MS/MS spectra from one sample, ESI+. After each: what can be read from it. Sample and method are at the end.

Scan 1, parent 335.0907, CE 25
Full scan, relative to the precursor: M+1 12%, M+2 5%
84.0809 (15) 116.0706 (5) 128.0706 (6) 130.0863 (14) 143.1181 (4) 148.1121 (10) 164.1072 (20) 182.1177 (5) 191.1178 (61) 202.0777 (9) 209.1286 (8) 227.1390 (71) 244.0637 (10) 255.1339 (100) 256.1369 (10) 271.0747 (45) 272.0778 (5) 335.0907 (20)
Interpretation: Ion C12H19N2O7S+, likely [M+H]+ of C12H18N2O7S; structure open. Elutes at 11.2 min.
Assigned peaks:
335.0907 precursor
271.0747 C11H15N2O4S+ (loss of CH2O2 + H2O)
255.1339 C12H19N2O4+ (loss of SO3)
244.0637 C10H14NO4S+ (loss of C2H5NO3)
227.1390 C11H19N2O3+ (loss of CO4S)
209.1286 C11H17N2O2+ (loss of CH2O5S)
191.1178 C11H15N2O+ (loss of CH4O6S)
182.1177 C10H16NO2+ (loss of C2H3NO5S)
164.1072 C10H14NO+ (loss of C2H5NO6S)
148.1121 C10H14N+ (loss of C2H5NO7S)
143.1181 C7H15N2O+ (loss of C5H4O6S)
130.0863 C6H12NO2+
128.0706 C6H10NO2+
116.0706 C5H10NO2+
84.0809 C5H10N+

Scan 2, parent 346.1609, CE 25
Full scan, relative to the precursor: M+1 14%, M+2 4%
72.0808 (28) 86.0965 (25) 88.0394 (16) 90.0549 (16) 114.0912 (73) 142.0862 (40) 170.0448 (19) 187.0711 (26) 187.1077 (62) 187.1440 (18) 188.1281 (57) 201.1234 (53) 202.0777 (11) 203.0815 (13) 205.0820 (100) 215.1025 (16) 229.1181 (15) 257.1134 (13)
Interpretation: Ion formula probably C14H24N3O7+. Elutes at 11.4 min.
Assigned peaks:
257.1134 C11H17N2O5+ (loss of C3H7NO2)
229.1181 C10H17N2O4+ (loss of C4H7NO3)
215.1025 C9H15N2O4+ (loss of C5H9NO3)
205.0820 C7H13N2O5+ (loss of C7H11NO2)
203.0815 C11H11N2O2+ (loss of C3H13NO5)
201.1234 C9H17N2O3+ (loss of C5H7NO4)
188.1281 C9H18NO3+ (loss of C5H6N2O4)
187.1440 C9H19N2O2+ (loss of C5H5NO5)
187.1077 C8H15N2O3+ (loss of C6H9NO4)
187.0711 C7H11N2O4+ (loss of C7H13NO3)
170.0448 C7H8NO4+ (loss of C7H16N2O3)
142.0862 C7H12NO2+
114.0912 C6H12NO+
90.0549 C3H8NO2+
88.0394 C3H6NO2+
86.0965 C5H12N+
72.0808 C4H10N+
Possible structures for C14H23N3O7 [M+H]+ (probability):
CC(=O)NC(C(=O)NC(C)C(=O)NC(CC(=O)O)C(=O)O)C(C)C: 15%
CCC(C)C(NC=O)C(=O)NC(CC(=O)O)C(=O)NC(C)C(=O)O (in silico): 5%
not listed: 80%

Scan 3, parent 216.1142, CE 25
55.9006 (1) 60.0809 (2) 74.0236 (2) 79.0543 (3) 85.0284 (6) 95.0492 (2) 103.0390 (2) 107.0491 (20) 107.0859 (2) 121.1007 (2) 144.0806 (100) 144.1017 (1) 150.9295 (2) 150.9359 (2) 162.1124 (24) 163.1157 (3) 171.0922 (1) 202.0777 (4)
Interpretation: Small ions: 144.0806 C10H10N+, 107.0491 C7H7O+. Formula: undetermined. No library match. Elutes at 11.4 min.

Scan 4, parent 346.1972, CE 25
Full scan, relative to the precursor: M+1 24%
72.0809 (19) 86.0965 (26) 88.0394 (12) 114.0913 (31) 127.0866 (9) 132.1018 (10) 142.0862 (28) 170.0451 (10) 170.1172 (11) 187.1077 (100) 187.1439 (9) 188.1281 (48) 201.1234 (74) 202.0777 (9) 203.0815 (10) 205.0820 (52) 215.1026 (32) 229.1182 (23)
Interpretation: Ion formula probably C15H28N3O6+. Elutes at 11.4 min.
Assigned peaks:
229.1182 C10H17N2O4+ (loss of C5H11NO2)
215.1026 C9H15N2O4+ (loss of C6H13NO2)
205.0820 C7H13N2O5+ (loss of C8H15NO)
201.1234 C9H17N2O3+ (loss of C6H11NO3)
188.1281 C9H18NO3+ (loss of C6H10N2O3)
187.1439 C9H19N2O2+ (loss of C6H9NO4)
187.1077 C8H15N2O3+ (loss of C7H13NO3)
170.1172 C9H16NO2+ (loss of C6H12N2O4)
170.0451 C7H8NO4+ (loss of C8H20N2O2)
142.0862 C7H12NO2+
132.1018 C6H14NO2+
127.0866 C6H11N2O+
114.0913 C6H12NO+
88.0394 C3H6NO2+
86.0965 C5H12N+
72.0809 C4H10N+
Possible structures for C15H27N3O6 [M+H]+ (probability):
Leu-Asp-Val, CC(C)CC(N)C(=O)NC(CC(=O)O)C(=O)NC(C(=O)O)C(C)C: 15%
Val-Asp-Ile, CCC(C)C(NC(=O)C(CC(=O)O)NC(=O)C(N)C(C)C)C(=O)O: 15%
Asp-Val-Ile, CCC(C)C(NC(=O)C(NC(=O)C(N)CC(=O)O)C(C)C)C(=O)O: 7%
Ile-Asp-Val, CCC(C)C(N)C(=O)NC(CC(=O)O)C(=O)NC(C(=O)O)C(C)C: 5%
not listed: 58%

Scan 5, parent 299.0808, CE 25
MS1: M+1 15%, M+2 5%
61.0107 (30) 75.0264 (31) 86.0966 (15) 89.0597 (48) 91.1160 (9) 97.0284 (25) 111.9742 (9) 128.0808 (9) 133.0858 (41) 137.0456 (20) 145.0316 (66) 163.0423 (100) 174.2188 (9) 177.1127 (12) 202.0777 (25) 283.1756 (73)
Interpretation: [M+H]+ of C11H14N4O4S; best candidate, uncertain: 5'-Methylthioinosine, CSCC1OC(n2cnc3c(=O)[nH]cnc32)C(O)C1O. Elutes at 11.2 min.
Assigned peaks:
177.1127 C9H13N4+ (loss of C2H2O4S)
163.0423 C6H11O3S+ (loss of C5H4N4O)
145.0316 C6H9O2S+ (loss of C5H6N4O2)
137.0456 C5H5N4O+ (loss of C6H10O3S)
128.0808 C5H10N3O+ (loss of C6H5NO3S)
97.0284 C5H5O2+
89.0597 C4H9O2+
86.0966 C5H12N+
75.0264 C3H7S+
61.0107 C2H5S+
Possible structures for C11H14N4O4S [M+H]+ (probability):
5'-Methylthioinosine, CSCC1OC(n2cnc3c(=O)[nH]cnc32)C(O)C1O: 64%
CSC1OC(Cn2cnc3c(=O)[nH]cnc32)C(O)C1O: 5%
not listed: 31%

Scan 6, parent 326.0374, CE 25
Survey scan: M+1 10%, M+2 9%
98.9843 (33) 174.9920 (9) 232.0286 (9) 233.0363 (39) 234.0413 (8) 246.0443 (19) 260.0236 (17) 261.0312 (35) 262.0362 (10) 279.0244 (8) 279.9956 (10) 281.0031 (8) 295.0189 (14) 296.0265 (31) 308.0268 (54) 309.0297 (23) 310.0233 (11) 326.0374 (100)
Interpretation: Likely Urothion, CSc1c(C(O)CO)sc2nc3nc(N)[nH]c(=O)c3nc12 (C11H11N5O3S2, [M+H]+). Class: Pteridines and derivatives. Elutes at 10.9 min.
Assigned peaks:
326.0374 precursor
308.0268 C11H10N5O2S2+ (loss of H2O)
296.0265 C10H10N5O2S2+ (loss of CH2O)
295.0189 C10H9N5O2S2+•
281.0031 C9H7N5O2S2+•
279.9956 C9H6N5O2S2+ (loss of C2H6O)
279.0244 C10H9N5OS2+•
261.0312 C10H7N5O2S+•
260.0236 C10H6N5O2S+ (loss of CH6OS)
246.0443 C10H8N5OS+ (loss of CH4O2S)
233.0363 C9H7N5OS+•
232.0286 C9H6N5OS+ (loss of C2H6O2S)
Possible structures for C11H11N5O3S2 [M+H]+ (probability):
Urothion, CSc1c(C(O)CO)sc2nc3nc(N)[nH]c(=O)c3nc12: 74%
not listed: 26%

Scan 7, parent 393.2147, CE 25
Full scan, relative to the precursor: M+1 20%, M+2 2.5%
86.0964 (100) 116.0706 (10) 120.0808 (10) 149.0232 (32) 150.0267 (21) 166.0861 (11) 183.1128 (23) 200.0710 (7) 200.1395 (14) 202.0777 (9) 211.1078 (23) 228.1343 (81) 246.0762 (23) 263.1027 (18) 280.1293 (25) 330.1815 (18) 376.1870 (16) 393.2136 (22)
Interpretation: [M+H]+ of C19H28N4O5; a weak lead is Leu-Asn-Phe, CC(C)CC(N)C(=O)NC(CC(N)=O)C(=O)NC(Cc1ccccc1)C(=O)O or something close to it. Class: Polypeptides. Elutes at 11.0 min.
Assigned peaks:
393.2136 precursor
376.1870 C19H26N3O5+ (loss of NH3)
330.1815 C18H24N3O3+ (loss of CH5NO2)
280.1293 C13H18N3O4+ (loss of C6H11NO)
263.1027 C13H15N2O4+ (loss of C6H14N2O)
246.0762 C13H12NO4+ (loss of C6H17N3O)
228.1343 C10H18N3O3+ (loss of C9H11NO2)
211.1078 C10H15N2O3+ (loss of C9H14N2O2)
200.1395 C9H18N3O2+ (loss of C10H11NO3)
200.0710 C12H10NO2+ (loss of C7H19N3O3)
183.1128 C9H15N2O2+
166.0861 C9H12NO2+
149.0232 C8H5O3+
120.0808 C8H10N+
116.0706 C5H10NO2+
86.0964 C5H12N+
Possible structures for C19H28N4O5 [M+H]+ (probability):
Leu-Asn-Phe, CC(C)CC(N)C(=O)NC(CC(N)=O)C(=O)NC(Cc1ccccc1)C(=O)O: 30%
Ile-Asn-Phe, CCC(C)C(N)C(=O)NC(CC(N)=O)C(=O)NC(Cc1ccccc1)C(=O)O: 10%
not listed: 60%

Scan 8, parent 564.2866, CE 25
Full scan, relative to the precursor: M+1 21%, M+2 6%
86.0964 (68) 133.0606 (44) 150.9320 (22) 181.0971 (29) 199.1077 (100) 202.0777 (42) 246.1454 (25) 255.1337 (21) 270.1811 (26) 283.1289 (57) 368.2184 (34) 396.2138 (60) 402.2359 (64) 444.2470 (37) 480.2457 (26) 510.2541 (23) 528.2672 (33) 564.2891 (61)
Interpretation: Ion C23H42N5O11+, likely [M+H]+ of C23H41N5O11; structure open. Class: Carboxylic acids and derivatives. Elutes at 11.4 min.
Assigned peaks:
564.2891 precursor
528.2672 C23H38N5O9+ (loss of 2 H2O)
510.2541 C23H36N5O8+ (loss of 3 H2O)
480.2457 C22H34N5O7+ (loss of CH8O4)
444.2470 C21H36N2O8+•
396.2138 C19H30N3O6+ (loss of C4H12N2O5)
368.2184 C18H30N3O5+ (loss of C5H12N2O6)
283.1289 C13H19N2O5+
270.1811 C13H24N3O3+
255.1337 C12H19N2O4+
246.1454 C10H20N3O4+
199.1077 C9H15N2O3+
181.0971 C9H13N2O2+
133.0606 C4H9N2O3+
86.0964 C5H12N+

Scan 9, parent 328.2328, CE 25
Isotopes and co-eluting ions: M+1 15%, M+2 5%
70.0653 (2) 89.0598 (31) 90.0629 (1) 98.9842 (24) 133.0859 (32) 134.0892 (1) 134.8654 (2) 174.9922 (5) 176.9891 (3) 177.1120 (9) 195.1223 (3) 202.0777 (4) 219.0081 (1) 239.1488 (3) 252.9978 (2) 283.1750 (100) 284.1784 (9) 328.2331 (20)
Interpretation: [M+NH4]+ of C14H30O7; best candidate, uncertain: CCOCCOCCOCCOCCOCCOCCO. Class: Organooxygen compounds. Elutes at 11.3 min.
Assigned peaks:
328.2331 precursor
283.1750 C12H27O7+ (loss of C2H7N)
177.1120 C8H17O4+ (loss of C6H17NO3)
133.0859 C6H13O3+ (loss of C8H21NO4)
89.0598 C4H9O2+
Possible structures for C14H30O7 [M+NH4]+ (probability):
CCOCCOCCOCCOCCOCCOCCO: 60%
not listed: 40%

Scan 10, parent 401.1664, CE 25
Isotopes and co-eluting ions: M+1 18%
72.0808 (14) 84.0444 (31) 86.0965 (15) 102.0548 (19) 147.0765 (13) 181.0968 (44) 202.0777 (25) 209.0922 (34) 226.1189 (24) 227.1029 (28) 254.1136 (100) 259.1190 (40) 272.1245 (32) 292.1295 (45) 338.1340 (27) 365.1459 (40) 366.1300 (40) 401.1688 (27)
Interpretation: Ion formula probably C16H25N4O8+. Elutes at 11.4 min.
Assigned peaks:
401.1688 precursor
366.1300 C16H20N3O7+ (loss of H2O + NH3)
365.1459 C16H21N4O6+ (loss of 2 H2O)
338.1340 C15H20N3O6+ (loss of CH5NO2)
292.1295 C14H18N3O4+ (loss of C2H7NO4)
272.1245 C11H18N3O5+ (loss of C5H7NO3)
259.1190 C13H15N4O2+ (loss of C3H10O6)
254.1136 C11H16N3O4+ (loss of C5H9NO4)
227.1029 C10H15N2O4+ (loss of C6H10N2O4)
226.1189 C10H16N3O3+ (loss of C6H9NO5)
209.0922 C10H13N2O3+ (loss of C6H12N2O5)
181.0968 C9H13N2O2+
147.0765 C5H11N2O3+
102.0548 C4H8NO2+
86.0965 C5H12N+
84.0444 C4H6NO+
72.0808 C4H10N+

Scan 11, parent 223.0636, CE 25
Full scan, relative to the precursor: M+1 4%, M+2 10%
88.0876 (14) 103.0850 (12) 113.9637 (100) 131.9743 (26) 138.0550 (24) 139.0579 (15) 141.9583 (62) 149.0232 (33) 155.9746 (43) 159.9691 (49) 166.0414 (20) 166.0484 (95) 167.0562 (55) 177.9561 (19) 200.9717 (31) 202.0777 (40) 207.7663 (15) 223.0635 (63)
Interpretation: Formula: undetermined. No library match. Elutes at 11.0 min.

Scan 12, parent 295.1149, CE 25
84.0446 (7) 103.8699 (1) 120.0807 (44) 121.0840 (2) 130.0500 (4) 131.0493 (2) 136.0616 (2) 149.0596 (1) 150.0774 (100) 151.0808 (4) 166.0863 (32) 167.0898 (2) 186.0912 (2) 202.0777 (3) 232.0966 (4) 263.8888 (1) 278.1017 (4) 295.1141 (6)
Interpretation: Tentative formulas, best first: C11H15N6O4+ (70% of fragment height). Top candidate: [M+H]+ of C11H14N6O4. Under C11H15N6O4+: assigned ions: 150.0774 C6H8N5+, 120.0807 C8H10N+, 84.0446 C4H6NO+. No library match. The spectrum may be mixed. Elutes at 11.3 min.

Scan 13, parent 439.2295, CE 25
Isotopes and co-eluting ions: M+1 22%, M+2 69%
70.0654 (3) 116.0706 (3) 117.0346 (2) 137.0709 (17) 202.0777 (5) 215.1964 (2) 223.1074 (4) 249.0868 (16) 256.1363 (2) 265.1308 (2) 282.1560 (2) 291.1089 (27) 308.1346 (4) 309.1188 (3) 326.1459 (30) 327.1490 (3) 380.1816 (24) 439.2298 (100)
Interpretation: Small ions: 137.0709 C7H9N2O+, 116.0706 C5H10NO2+, 70.0654 C4H8N+. Tentative formulas, best first: C19H31N6O6+ (78% of fragment height). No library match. Elutes at 11.2 min.

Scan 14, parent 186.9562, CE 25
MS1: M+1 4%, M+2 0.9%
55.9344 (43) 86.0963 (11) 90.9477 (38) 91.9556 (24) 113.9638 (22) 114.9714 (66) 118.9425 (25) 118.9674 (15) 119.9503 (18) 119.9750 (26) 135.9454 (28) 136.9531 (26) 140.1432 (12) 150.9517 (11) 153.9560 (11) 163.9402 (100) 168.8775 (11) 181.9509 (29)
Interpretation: Likely inorganic or metal-containing ion. Elutes at 11.3 min.

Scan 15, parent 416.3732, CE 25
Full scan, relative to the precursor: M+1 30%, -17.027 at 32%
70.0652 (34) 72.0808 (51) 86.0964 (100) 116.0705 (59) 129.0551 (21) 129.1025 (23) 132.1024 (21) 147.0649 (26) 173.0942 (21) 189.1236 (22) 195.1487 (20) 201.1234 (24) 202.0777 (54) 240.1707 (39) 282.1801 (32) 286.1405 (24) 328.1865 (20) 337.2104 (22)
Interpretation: Ion formula probably C24H50NO4+. Elutes at 11.0 min.

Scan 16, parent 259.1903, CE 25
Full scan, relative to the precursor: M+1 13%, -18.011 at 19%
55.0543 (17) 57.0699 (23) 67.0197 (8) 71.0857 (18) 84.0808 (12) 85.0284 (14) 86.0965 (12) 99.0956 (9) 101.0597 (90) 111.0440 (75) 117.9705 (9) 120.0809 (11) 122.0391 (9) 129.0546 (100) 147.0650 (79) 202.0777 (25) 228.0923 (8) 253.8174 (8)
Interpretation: Small ions: 147.0650 C6H11O4+, 129.0546 C6H9O3+, 120.0809 C8H10N+, 101.0597 C5H9O2+, 86.0965 C5H12N+, 85.0284 C4H5O2+, 84.0808 C5H10N+, 71.0857 C5H11+, 57.0699 C4H9+, 55.0543 C4H7+. Formula: undetermined. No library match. Elutes at 11.1 min.

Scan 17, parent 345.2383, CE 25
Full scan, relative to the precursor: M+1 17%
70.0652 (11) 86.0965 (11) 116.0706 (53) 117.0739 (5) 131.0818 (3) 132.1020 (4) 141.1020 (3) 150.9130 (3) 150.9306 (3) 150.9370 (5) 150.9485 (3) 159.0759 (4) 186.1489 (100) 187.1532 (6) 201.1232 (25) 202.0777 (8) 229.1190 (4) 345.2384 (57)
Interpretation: Ion formula probably C17H33N2O5+. Elutes at 11.0 min.
Assigned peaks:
345.2384 precursor
229.1190 C10H17N2O4+ (loss of C7H16O)
201.1232 C9H17N2O3+ (loss of C8H16O2)
186.1489 C10H20NO2+ (loss of C7H13NO3)
116.0706 C5H10NO2+
86.0965 C5H12N+
70.0652 C4H8N+

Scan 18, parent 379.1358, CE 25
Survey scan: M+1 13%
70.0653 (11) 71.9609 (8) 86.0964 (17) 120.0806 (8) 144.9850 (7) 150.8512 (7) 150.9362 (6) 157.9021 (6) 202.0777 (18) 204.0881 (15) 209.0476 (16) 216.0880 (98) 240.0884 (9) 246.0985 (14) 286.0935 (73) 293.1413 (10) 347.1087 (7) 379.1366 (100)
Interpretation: Ion C15H19N6O6+, likely [M+H]+ of C15H18N6O6; structure open. Elutes at 10.9 min.
Assigned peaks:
379.1366 precursor
347.1087 C14H15N6O5+ (loss of CH4O)
286.0935 C13H12N5O3+ (loss of C2H7NO3)
246.0985 C11H12N5O2+ (loss of C4H7NO4)
240.0884 C12H10N5O+ (loss of C3H9NO5)
216.0880 C10H10N5O+ (loss of C5H9NO5)
204.0881 C9H10N5O+ (loss of C6H9NO5)
120.0806 C8H10N+
86.0964 C5H12N+
70.0653 C4H8N+
Possible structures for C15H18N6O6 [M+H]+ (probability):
COC(=O)NC(C(=O)O)C(O)Cc1c(C)nc2n(C)c3nc[nH]c3c(=O)n12 (in silico): 22%
not listed: 78%

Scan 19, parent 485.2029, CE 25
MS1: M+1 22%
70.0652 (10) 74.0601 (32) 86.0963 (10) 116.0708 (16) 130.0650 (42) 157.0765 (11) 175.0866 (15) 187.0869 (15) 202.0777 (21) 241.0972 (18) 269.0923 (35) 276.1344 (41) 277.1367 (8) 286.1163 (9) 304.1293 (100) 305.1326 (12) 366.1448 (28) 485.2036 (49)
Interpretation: Ion C24H29N4O7+, likely [M+H]+ of C24H28N4O7; structure open. Elutes at 11.2 min.
Assigned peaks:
485.2036 precursor
366.1448 C20H20N3O4+ (loss of C4H9NO3)
304.1293 C15H18N3O4+ (loss of C9H11NO3)
276.1344 C14H18N3O3+
269.0923 C15H13N2O3+
241.0972 C14H13N2O2+
187.0869 C11H11N2O+
175.0866 C10H11N2O+
157.0765 C10H9N2+
130.0650 C9H8N+
116.0708 C5H10NO2+
86.0963 C5H12N+
74.0601 C3H8NO+
70.0652 C4H8N+

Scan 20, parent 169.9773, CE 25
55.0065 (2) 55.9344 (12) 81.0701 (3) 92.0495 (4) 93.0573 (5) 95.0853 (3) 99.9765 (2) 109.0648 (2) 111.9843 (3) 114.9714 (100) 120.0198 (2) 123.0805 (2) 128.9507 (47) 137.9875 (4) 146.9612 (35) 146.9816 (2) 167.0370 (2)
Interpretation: Likely inorganic or metal-containing ion. Elutes at 11.0 min.

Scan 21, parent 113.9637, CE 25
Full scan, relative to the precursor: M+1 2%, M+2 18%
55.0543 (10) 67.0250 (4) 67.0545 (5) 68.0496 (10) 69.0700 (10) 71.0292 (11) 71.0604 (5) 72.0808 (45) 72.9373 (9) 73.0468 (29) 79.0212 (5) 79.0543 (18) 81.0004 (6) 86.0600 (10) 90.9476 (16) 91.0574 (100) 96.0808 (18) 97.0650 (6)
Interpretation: Formula: undetermined. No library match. Elutes at 11.3 min.

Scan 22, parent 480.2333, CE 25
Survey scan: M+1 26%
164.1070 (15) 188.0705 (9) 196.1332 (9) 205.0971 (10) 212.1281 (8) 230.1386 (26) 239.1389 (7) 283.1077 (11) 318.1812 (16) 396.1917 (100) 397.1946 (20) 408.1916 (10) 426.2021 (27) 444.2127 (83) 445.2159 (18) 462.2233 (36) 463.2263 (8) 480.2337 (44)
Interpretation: Ion C23H34N3O8+, likely [M+H]+ of C23H33N3O8; structure open. Class: Carboxylic acids and derivatives. This scan alone may not settle the call. Elutes at 11.4 min.
Assigned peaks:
480.2337 precursor
462.2233 C23H32N3O7+ (loss of H2O)
444.2127 C23H30N3O6+ (loss of 2 H2O)
426.2021 C23H28N3O5+ (loss of 3 H2O)
408.1916 C23H26N3O4+ (loss of H8O4)
396.1917 C22H26N3O4+ (loss of CH8O4)
318.1812 C17H24N3O3+ (loss of C6H10O5)
239.1389 C12H19N2O3+
230.1386 C11H20NO4+
212.1281 C11H18NO3+
205.0971 C11H13N2O2+
196.1332 C11H18NO2+
188.0705 C11H10NO2+
164.1070 C10H14NO+
Possible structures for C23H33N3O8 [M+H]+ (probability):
CC(C)CC(NCC(=O)C(O)C(O)C(O)CO)C(=O)NC(Cc1c[nH]c2ccccc12)C(=O)O (in silico): 12%
CCC(C)C(NCC(=O)C(O)C(O)C(O)CO)C(=O)NC(Cc1c[nH]c2ccccc12)C(=O)O (in silico): 4%
not listed: 84%

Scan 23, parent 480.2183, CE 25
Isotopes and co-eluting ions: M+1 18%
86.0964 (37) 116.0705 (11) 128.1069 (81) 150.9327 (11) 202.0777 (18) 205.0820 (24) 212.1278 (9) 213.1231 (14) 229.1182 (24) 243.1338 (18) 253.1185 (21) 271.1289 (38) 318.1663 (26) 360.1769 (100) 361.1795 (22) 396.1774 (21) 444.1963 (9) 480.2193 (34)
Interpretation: Ion C19H34N3O11+, likely [M+H]+ of C19H33N3O11; structure open. Elutes at 10.9 min.
Assigned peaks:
480.2193 precursor
444.1963 C19H30N3O9+ (loss of 2 H2O)
396.1774 C18H26N3O7+ (loss of CH8O4)
360.1769 C15H26N3O7+ (loss of C4H8O4)
318.1663 C13H24N3O6+ (loss of C6H10O5)
271.1289 C12H19N2O5+
253.1185 C12H17N2O4+
243.1338 C11H19N2O4+
229.1182 C10H17N2O4+
213.1231 C10H17N2O3+
212.1278 C11H18NO3+
205.0820 C7H13N2O5+
128.1069 C7H14NO+
116.0705 C5H10NO2+
86.0964 C5H12N+

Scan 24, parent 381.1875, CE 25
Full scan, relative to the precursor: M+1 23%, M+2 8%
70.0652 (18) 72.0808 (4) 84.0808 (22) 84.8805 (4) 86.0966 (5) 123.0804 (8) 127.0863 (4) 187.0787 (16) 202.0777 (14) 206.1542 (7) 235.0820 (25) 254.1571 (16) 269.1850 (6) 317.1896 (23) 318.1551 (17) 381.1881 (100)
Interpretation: Tentative formulas, best first: C16H33N2O4S2+ (96% of fragment height). Top candidate: [M+H]+ of C16H32N2O4S2. Under C16H33N2O4S2+: main product ions: 318.1551 C15H28NO2S2+, 317.1896 C15H29N2O3S+, 269.1850 C14H25N2O3+, 254.1571 C14H24NOS+, 235.0820 C10H19O2S2+, 206.1542 C13H20NO+, 187.0787 C9H15O2S+, 127.0863 C6H11N2O+, 123.0804 C8H11O+, 86.0966 C5H12N+, 84.0808 C5H10N+, 72.0808 C4H10N+, 70.0652 C4H8N+. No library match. Elutes at 11.3 min.

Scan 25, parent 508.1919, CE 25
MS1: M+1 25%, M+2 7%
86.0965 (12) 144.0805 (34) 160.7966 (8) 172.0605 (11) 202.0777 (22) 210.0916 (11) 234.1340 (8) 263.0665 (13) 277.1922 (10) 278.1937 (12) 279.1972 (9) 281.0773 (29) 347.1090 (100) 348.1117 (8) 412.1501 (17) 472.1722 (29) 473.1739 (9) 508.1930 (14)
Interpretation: Mass differences fit 2 H2O to 472.1722. Small ions: 172.0605 C7H10NO4+, 144.0805 C10H10N+, 86.0965 C5H12N+. Formula: undetermined. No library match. Elutes at 11.4 min.

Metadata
Sample origin: Homo sapiens
Instrument: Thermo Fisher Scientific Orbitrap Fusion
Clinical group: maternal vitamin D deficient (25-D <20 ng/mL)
Extract: methanol
Material: infant stool
Sample metadata: sample source: Infant Stool MS Ionization; chromatography: Reversed phase; Phenomenex Luna C18 (100 mm x 1 mm, 3-micron, 100 angstrom Pore)
Title: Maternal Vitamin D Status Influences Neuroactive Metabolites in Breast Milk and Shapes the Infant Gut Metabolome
